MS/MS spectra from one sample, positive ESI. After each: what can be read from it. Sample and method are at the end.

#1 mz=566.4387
(161.1349,12%);(284.2157,7%);(369.3523,100%) = C27H45+;(415.2769,14%);(428.2890,7%);(485.4696,10%);(513.4410,20%);(513.4647,10%);(531.4431,15%);(548.4261,6%)
Assignment: Tentative composition C33H60NO6+. Class: Steroids and steroid derivatives. (p = 0.60). tR 4.2 min.
Possible structures for C33H56O6 [M+NH4]+ (probability): 0.10 cholesteryl galactoside, CC(C)CCCC(C)C1CCC2C3CC=C4CC(OC5OC(CO)C(O)C(O)C5O)CCC4(C)C3CCC12C | 0.03 CCC(C)CCC(C)C1CCC2C3CC=C4CC(OC5OC(CO)C(O)C(O)C5O)CCC4(C)C3CCC12C | 0.87 none of these

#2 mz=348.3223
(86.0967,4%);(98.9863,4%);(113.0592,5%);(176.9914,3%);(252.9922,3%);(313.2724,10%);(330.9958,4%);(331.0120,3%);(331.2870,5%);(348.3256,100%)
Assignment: Fragments with one fitting formula: 86.0967 C5H12N+. Commonly read as 86.0967 (leucine or isoleucine immonium), though other structures fit. tR 4.3 min.

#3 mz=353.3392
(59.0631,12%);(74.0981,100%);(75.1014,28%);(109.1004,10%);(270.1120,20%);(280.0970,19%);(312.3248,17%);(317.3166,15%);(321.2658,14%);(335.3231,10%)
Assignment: Fragments with one fitting formula: 109.1004 C8H13+. tR 4.4 min.

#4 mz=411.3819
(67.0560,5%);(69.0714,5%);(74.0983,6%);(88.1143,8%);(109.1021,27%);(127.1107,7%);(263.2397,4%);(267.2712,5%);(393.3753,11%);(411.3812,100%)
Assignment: Tentative composition C26H51O3+. tR 4.5 min.

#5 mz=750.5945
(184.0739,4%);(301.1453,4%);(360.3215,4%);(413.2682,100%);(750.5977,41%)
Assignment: Candidate ion formulas, none certain: C41H85NO8P+, score 0.22. tR 4.5 min.

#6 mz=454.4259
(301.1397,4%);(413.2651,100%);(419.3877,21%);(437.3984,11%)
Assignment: Ion C28H56NO3+, likely [M+NH4]+ of C28H52O3; structure open. Much of the strong signal is not assigned to this ion. tR 4.6 min.

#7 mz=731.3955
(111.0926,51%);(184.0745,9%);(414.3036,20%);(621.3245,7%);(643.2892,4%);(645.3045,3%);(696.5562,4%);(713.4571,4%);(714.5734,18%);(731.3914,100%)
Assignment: Fragments with one fitting formula: 111.0926 C6H11N2+. tR 4.7 min.

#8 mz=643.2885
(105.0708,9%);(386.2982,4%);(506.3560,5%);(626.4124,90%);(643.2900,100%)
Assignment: Tentative composition C33H50NaO7P2+. Another ion of the same compound would help confirm this. tR 4.9 min.

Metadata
Species: Homo sapiens
Sample: clinical group: diabetic; neuropathy: absent; method: reversed-phase LC-MS positive mode QTOF; material: plasma
Study: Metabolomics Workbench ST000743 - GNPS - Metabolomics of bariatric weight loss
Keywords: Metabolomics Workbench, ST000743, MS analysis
